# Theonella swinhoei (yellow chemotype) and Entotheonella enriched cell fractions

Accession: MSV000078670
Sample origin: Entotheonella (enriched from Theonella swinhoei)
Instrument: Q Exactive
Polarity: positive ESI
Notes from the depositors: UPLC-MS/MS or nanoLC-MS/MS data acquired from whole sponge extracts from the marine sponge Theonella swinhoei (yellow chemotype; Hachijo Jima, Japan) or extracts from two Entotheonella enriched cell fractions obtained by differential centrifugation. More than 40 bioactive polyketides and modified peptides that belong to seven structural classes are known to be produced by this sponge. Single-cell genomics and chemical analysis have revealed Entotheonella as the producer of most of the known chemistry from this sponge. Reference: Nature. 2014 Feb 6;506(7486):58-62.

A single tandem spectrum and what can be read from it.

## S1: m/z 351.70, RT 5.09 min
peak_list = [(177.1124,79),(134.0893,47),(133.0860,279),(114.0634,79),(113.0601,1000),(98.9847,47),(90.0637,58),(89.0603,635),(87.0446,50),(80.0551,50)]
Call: By mass alone: 113.0601 C6H9O2+, 89.0603 C4H9O2+, 87.0446 C4H7O2+.
